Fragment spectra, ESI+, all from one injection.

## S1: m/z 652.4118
++++, 50-100%: 89.060 [C4H9O2+ (piece *CCOCCO)], 133.086 [C6H13O3+ (piece *CCOCCOCCO)]. +++, 15-50%: 87.044 [C4H7O2+]. ++, 4-15%: 177.112 [C8H17O4+ (piece *CCOCCOCCOCCO)].
Result: Likely HO-PEG14-OH, OCCOCCOCCOCCOCCOCCOCCOCCOCCOCCOCCOCCOCCOCCO (C28H58O15, [M+NH4]+). Estimated probability 0.86. RT 187 s.
Ranked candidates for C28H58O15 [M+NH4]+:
0.86 HO-PEG14-OH, OCCOCCOCCOCCOCCOCCOCCOCCOCCOCCOCCOCCOCCOCCO
0.14 not listed

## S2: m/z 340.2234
++++, 50-100%: 294.217 [C16H28N3O2+ loss of CH2O2], 340.223 [precursor]. +++, 15-50%: 110.071 [C5H8N3+]. ++, 4-15%: 95.060 [C5H7N2+], 228.077, 247.145 [C14H19N2O2+ loss of C3H11NO2].
Result: Ion C17H30N3O4+, likely [M+H]+ of C17H29N3O4; structure open. Estimated probability 0.72. RT 214 s.

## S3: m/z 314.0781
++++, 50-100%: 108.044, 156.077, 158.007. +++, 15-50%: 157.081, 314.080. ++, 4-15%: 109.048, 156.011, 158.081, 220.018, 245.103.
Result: Fragments with one fitting formula: 158.081 C7H12NO3+, 156.077 C6H10N3O2+, 108.044 C6H6NO+. RT 219 s.

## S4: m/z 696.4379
++++, 50-100%: 89.060 [C4H9O2+ (piece *CCOCCO)], 133.086 [C6H13O3+ (piece *CCOCCOCCO)]. +++, 15-50%: 87.044 [C4H7O2+]. ++, 4-15%: 177.112 [C8H17O4+ (piece *CCOCCOCCOCCO)].
Result: Likely HO-PEG15-OH, OCCOCCOCCOCCOCCOCCOCCOCCOCCOCCOCCOCCOCCOCCOCCO (C30H62O16, [M+NH4]+). Estimated probability 0.89. RT 190 s.
Ranked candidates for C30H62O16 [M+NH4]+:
0.89 HO-PEG15-OH, OCCOCCOCCOCCOCCOCCOCCOCCOCCOCCOCCOCCOCCOCCOCCO
0.11 not listed

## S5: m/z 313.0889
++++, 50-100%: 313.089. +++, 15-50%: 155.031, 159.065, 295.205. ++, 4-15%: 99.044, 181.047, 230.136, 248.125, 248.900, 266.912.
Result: Tentative composition C12H18NaO8+. RT 214 s.

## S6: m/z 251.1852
++++, 50-100%: 59.050 [C3H7O+]. ++, 4-15%: 57.034 [C3H5O+], 117.091 [C6H13O2+], 234.148. +, 0-4%: 147.875, 202.123.
Result: Tentatively Tetrapropylene glycol, CC(O)COC(C)COC(C)COC(C)CO (C12H26O5, [M+H]+). Estimated probability 0.52. RT 176 s.
Ranked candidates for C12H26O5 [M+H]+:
0.52 Tetrapropylene glycol, CC(O)COC(C)COC(C)COC(C)CO
0.07 CC(O)COCC(C)OC(C)COCC(C)O
0.06 1-[2-[2-(2-hydroxypropoxy)propoxy]propoxy]propan-2-ol, CC(O)COCC(C)OCC(C)OCC(C)O
0.04 3-[3-[3-(3-hydroxypropoxy)propoxy]propoxy]propan-1-ol, OCCCOCCCOCCCOCCCO
0.31 not listed

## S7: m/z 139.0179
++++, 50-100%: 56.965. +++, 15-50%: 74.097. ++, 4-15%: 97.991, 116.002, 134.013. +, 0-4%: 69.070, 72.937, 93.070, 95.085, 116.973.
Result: Reads as inorganic or metal-containing ion. Estimated probability 0.80. RT 223 s.

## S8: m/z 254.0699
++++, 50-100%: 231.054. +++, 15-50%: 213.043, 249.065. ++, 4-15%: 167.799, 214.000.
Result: Reads as metal adduct ion. Estimated probability 0.73. RT 164 s.

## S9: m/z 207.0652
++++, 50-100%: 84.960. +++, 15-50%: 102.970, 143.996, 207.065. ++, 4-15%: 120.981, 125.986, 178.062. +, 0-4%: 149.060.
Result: Likely calcium adduct ion: CaC5H15N2O4+. Estimated probability 0.91. RT 212 s.

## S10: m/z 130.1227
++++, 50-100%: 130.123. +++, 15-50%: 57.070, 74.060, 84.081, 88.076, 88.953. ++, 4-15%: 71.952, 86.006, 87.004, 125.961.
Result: Ion C7H16NO+, likely [M+H]+ of C7H15NO; structure open. RT 200 s.

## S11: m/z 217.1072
++++, 50-100%: 155.070 [C8H11O3+ loss of C2H6O2]. +++, 15-50%: 83.049 [C5H7O+], 111.044 [C6H7O2+], 173.081 [C8H13O4+ loss of C2H4O], 217.107 [precursor]. ++, 4-15%: 55.055 [C4H7+], 87.044 [C4H7O2+], 101.060 [C5H9O2+], 129.054 [C6H9O3+ loss of C4H8O2], 157.026.
Result: Ion C10H17O5+, likely [M+H]+ of C10H16O5; structure open. Estimated probability 0.81. RT 166 s.
Ranked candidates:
0.30 Lactone G (AA-DEG), O=C1CCCCC(=O)OCCOCCO1 as [M+H]+
0.17 bis(2-hydroxyethyl) hexanedioate, O=C(CCCCC(=O)OCCO)OCCO as [M+H-H2O]+
0.53 not listed

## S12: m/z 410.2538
++++, 50-100%: 246.184 [C16H24NO+], 410.254 [precursor]. ++, 4-15%: 281.827, 310.087, 314.800.
Result: Tentative composition C22H36NO6+. Estimated probability 0.59. RT 193 s.

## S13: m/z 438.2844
++++, 50-100%: 438.285 [precursor]. +++, 15-50%: 274.216 [C18H28NO+]. +, 0-4%: 84.911, 372.306.
Result: Tentative composition C24H40NO6+. This scan alone may not settle the call. Estimated probability 0.82. RT 220 s.

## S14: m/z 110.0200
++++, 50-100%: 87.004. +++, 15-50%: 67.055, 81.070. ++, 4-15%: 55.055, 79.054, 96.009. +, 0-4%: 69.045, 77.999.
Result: Likely magnesium adduct ion: MgC2H4N3O+. This scan alone may not settle the call. Estimated probability 0.90. RT 204 s.

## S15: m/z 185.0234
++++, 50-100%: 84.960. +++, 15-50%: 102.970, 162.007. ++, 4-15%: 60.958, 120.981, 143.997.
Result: Likely calcium adduct ion: CaC5H9N2O3+. Estimated probability 0.93. RT 228 s.

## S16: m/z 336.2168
++++, 50-100%: 336.217 [precursor]. +++, 15-50%: 276.195 [C17H26NO2+ loss of C2H4O2], 304.190 [C18H26NO3+ loss of CH4O]. ++, 4-15%: 80.948. +, 0-4%: 53.983, 82.078.
Result: Ion C19H30NO4+, likely [M+H]+ of C19H29NO4; structure open. Estimated probability 0.80. RT 230 s.
Ranked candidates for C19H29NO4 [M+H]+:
0.44 CCCC(=O)C1=C(N2CCCCC2)CC(C)(C)C(C(=O)OC)C1=O
0.12 COC1CCC2CC3C4CC5OCOC5CC4CCN3CC2C1=O
0.06 methyl 7-[5-(3-oxooct-1-enyl)-1,3-oxazol-4-yl]heptanoate, CCCCCC(=O)C=Cc1ocnc1CCCCCCC(=O)OC
0.04 methyl 12-(4-hydroxyanilino)-12-oxododecanoate, COC(=O)CCCCCCCCCCC(=O)Nc1ccc(O)cc1
0.34 not listed

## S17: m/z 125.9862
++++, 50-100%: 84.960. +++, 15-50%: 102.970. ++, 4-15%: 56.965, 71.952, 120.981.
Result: Likely calcium adduct ion: CaC3H4NO2+. Estimated probability 0.65. RT 194 s.

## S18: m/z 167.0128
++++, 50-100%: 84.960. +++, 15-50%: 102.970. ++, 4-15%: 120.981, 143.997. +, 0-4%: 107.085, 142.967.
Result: Reads as inorganic or metal-containing ion. Estimated probability 0.80. RT 164 s.

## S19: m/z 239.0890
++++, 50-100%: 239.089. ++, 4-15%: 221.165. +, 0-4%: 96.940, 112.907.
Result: Tentative composition C10H16NaO5+. Another ion of the same compound would help confirm this. RT 166 s.

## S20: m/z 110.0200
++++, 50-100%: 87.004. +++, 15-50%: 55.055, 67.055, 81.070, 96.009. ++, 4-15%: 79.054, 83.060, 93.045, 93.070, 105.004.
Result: Unassigned. RT 173 s.

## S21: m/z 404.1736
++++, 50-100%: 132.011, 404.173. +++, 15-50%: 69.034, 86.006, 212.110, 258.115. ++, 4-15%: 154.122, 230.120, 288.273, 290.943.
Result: Losses from the precursor: C6H10O4 to 258.115. Candidate ion formulas, none certain: C18H30NO7S+ (73% of fragment height). Assuming C18H30NO7S+: peaks explained: 258.115 C12H20NO3S+, 230.120 C11H20NO2S+, 212.110 C11H18NOS+, 154.122 C9H16NO+, 69.034 C4H5O+. RT 186 s.

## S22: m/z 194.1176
++++, 50-100%: 135.044 [C8H7O2+ loss of C3H9N], 194.117 [precursor]. +++, 15-50%: 58.066 [C3H8N+], 71.952. ++, 4-15%: 111.968, 112.978, 130.989. +, 0-4%: 107.049 [C7H7O+ loss of C4H9NO], 129.979, 136.047.
Result: Ion C11H16NO2+, likely [M]+ of C11H16NO2; structure open. Estimated probability 0.81. RT 216 s.
Ranked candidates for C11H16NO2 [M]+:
0.48 (4-carboxyphenyl)methyl-trimethylazanium, C[N+](C)(C)Cc1ccc(C(=O)O)cc1
0.03 (3-carboxyphenyl)methyl-trimethylazanium, C[N+](C)(C)Cc1cccc(C(=O)O)c1
0.49 not listed

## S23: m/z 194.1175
++++, 50-100%: 135.044 [C8H7O2+ loss of C3H9N], 194.117 [precursor]. +++, 15-50%: 58.066 [C3H8N+], 71.952. ++, 4-15%: 111.969, 130.989. +, 0-4%: 107.049 [C7H7O+ loss of C4H9NO], 112.978, 129.979, 136.047.
Result: Ion C11H16NO2+, likely [M]+ of C11H16NO2; structure open. Estimated probability 0.81. RT 185 s.
Ranked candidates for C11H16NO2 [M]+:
0.48 (4-carboxyphenyl)methyl-trimethylazanium, C[N+](C)(C)Cc1ccc(C(=O)O)cc1
0.03 (3-carboxyphenyl)methyl-trimethylazanium, C[N+](C)(C)Cc1cccc(C(=O)O)c1
0.49 not listed

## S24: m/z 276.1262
++++, 50-100%: 276.126 [precursor]. +++, 15-50%: 86.006 [C3H4NS+], 97.011 [C5H5S+], 109.101 [C8H13+], 132.011 [C4H6NO2S+], 154.123 [C9H16NO+], 172.133 [C9H18NO2+], 212.110 [C11H18NOS+ loss of CH2O2 + H2O], 230.121 [C11H20NO2S+ loss of CH2O2], 258.115 [C12H20NO3S+ loss of H2O].
Result: Tentatively 2-(7-carboxyheptyl)-1,3-thiazolidine-4-carboxylic acid, O=C(O)CCCCCCCC1NC(C(=O)O)CS1 (C12H21NO4S, [M+H]+). Estimated probability 0.68. RT 170 s.
Ranked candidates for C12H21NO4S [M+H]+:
0.68 2-(7-carboxyheptyl)-1,3-thiazolidine-4-carboxylic acid, O=C(O)CCCCCCCC1NC(C(=O)O)CS1
0.32 not listed

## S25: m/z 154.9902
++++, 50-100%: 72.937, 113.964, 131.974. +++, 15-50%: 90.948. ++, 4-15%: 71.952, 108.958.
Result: Reads as inorganic or metal-containing ion. Estimated probability 0.80. RT 176 s.

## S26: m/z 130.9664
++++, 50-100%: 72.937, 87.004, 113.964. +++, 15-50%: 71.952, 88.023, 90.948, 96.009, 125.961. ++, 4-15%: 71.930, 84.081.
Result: Likely iron adduct ion: FeC2H5NO2+. Estimated probability 0.97. RT 210 s.

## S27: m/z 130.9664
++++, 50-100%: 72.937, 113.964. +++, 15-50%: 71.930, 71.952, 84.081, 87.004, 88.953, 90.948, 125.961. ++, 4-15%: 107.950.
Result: Reads as inorganic or metal-containing ion. Estimated probability 0.80. RT 179 s.

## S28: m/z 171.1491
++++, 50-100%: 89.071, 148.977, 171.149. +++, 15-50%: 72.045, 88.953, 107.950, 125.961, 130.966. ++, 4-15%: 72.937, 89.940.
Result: Tentative composition C9H19N2O+. Much of the strong signal is not assigned to this ion. RT 221 s.

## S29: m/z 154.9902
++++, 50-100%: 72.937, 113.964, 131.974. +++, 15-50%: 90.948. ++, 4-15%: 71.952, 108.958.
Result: Reads as inorganic or metal-containing ion. Estimated probability 0.80. RT 212 s.

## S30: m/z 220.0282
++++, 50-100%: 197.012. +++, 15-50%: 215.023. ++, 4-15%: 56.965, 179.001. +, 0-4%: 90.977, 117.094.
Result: Reads as metal adduct ion. Estimated probability 0.87. RT 178 s.

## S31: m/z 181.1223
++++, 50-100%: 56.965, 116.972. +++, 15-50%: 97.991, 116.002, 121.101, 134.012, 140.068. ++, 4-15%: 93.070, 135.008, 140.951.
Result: Tentative composition C11H17O2+. Another ion of the same compound would help confirm this. Much of the strong signal is not assigned to this ion. RT 214 s.

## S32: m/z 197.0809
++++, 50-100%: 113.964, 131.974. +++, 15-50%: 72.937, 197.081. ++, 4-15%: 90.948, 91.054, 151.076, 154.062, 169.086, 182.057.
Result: Ion C10H13O4+, likely [M+H]+ of C10H12O4; structure open. Much of the strong signal is not assigned to this ion. RT 198 s.

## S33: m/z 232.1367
++++, 50-100%: 128.143 [C8H18N+], 215.110 [C11H19O2S+ loss of NH3], 232.136 [precursor]. +++, 15-50%: 67.055 [C5H7+], 69.070 [C5H9+], 76.022 [C2H6NS+], 86.990 [C3H3OS+], 87.026 [C4H7S+], 109.101 [C8H13+], 186.131 [C10H20NS+ loss of CH2O2].
Result: Likely 2-heptyl-1,3-thiazolidine-4-carboxylic acid, CCCCCCCC1NC(C(=O)O)CS1 (C11H21NO2S, [M+H]+). Estimated probability 0.71. RT 235 s.
Ranked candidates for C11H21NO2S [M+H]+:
0.71 2-heptyl-1,3-thiazolidine-4-carboxylic acid, CCCCCCCC1NC(C(=O)O)CS1
0.03 2-heptan-3-yl-1,3-thiazolidine-4-carboxylic acid, CCCCC(CC)C1NC(C(=O)O)CS1
0.26 not listed

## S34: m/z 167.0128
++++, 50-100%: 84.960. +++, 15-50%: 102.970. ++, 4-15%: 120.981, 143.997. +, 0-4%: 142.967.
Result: Reads as inorganic or metal-containing ion. Estimated probability 0.80. RT 226 s.

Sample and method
Species: Homo sapiens
Instrument: Q Exactive
Method: C18 positive mode Q Exactive
Sampling clock time: 11:15
Extract: methanol-water (4:1)
Material: blood plasma
Time: Visit1
Clinical group: sleep deprivation
Dataset: ONR Primary - Human-Plasma
